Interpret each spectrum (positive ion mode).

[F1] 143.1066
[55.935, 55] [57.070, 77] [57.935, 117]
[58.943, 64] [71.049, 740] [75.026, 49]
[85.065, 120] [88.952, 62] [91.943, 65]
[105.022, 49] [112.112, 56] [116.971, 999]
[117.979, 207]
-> Ion formula probably C8H15O2+. Much of the strong signal is not assigned to this ion.

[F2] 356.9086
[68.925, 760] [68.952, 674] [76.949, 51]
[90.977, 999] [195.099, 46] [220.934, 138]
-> Likely inorganic or metal-containing ion. Estimated probability 0.65.

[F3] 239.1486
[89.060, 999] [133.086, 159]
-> [M+H]+ of C10H22O6, probably pentaethylene glycol, OCCOCCOCCOCCOCCO. Estimated probability 0.89.
Ranked candidates for C10H22O6 [M+H]+: pentaethylene glycol, OCCOCCOCCOCCOCCO (89%) | other (11%)
Annotated peaks: 89.060 C4H9O2+ from *CCOCCO | 133.086 C6H13O3+ from *CCOCCOCCO

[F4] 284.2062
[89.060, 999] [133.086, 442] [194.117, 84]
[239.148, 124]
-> Tentatively 3,6,9,12,15-Pentaoxaheptadecan-1-ol, CCOCCOCCOCCOCCOCCO (C12H26O6, [M+NH4]+). Estimated probability 0.53.
Ranked candidates for C12H26O6 [M+NH4]+: 3,6,9,12,15-Pentaoxaheptadecan-1-ol, CCOCCOCCOCCOCCOCCO (53%) | other (47%)
Annotated peaks: 89.060 C4H9O2+ | 133.086 C6H13O3+ | 239.148 C10H23O6+

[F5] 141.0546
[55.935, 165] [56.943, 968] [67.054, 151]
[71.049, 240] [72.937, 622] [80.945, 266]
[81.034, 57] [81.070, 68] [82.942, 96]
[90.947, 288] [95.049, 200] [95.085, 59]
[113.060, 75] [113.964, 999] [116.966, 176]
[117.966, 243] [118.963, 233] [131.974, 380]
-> Ion formula probably C7H9O3+. This spectrum alone may not be enough to confirm it. Much of the strong signal is not assigned to this ion.

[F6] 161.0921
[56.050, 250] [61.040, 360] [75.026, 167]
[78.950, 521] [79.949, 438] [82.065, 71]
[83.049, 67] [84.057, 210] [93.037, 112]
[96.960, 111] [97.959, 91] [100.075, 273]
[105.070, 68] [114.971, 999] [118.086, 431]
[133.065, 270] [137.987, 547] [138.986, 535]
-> Precursor loses HNCO to 118.086. Low-mass fragments fit 118.086 C5H12NO2+, 83.049 C5H7O+, 82.065 C5H8N+, 56.050 C3H6N+. Formula: undetermined. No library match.

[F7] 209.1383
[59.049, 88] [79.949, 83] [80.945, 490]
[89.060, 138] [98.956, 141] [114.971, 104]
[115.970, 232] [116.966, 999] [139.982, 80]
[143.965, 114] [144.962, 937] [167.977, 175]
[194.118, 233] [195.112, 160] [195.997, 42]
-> The ion is C9H21O5+. Much of the strong signal is not assigned to this ion.

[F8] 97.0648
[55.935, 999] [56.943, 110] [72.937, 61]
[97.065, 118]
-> Ion formula probably C6H9O+. This spectrum alone may not be enough to confirm it. Much of the strong signal is not assigned to this ion.

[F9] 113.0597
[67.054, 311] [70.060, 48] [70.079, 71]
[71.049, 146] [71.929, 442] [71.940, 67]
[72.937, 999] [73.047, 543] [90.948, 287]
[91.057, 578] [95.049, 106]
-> Likely formula C6H8O2 ([M+H]+, ion C6H9O2+). Much of the strong signal is not assigned to this ion.

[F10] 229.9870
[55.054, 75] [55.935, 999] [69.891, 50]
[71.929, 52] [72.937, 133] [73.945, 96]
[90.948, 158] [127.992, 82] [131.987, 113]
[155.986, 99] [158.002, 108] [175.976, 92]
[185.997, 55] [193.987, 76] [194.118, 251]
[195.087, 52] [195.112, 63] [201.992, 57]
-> Likely iron adduct ion: FeC7H10O5+. Estimated probability 0.88.

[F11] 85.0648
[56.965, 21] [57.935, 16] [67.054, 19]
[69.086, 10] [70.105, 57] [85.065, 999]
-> Likely formula C5H8O ([M+H]+, ion C5H9O+).

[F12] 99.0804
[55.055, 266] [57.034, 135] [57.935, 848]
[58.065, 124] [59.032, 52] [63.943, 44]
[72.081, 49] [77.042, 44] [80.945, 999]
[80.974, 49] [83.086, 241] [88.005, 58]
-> Likely formula C6H10O ([M+H]+, ion C6H11O+).

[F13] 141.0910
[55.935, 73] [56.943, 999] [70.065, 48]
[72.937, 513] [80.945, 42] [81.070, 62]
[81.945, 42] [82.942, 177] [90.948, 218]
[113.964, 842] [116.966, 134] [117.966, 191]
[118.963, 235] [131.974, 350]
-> Likely formula C8H12O2 ([M+H]+, ion C8H13O2+). Much of the strong signal is not assigned to this ion.

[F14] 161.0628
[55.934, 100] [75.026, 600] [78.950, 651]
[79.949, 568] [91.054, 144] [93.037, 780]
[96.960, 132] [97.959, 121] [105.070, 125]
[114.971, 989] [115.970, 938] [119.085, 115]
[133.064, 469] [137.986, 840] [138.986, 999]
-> Formula: undetermined. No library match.

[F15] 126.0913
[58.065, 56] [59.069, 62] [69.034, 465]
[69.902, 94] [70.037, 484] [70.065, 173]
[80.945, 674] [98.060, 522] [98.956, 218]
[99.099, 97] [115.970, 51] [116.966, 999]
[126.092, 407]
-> The ion is C7H12NO+. Much of the strong signal is not assigned to this ion.
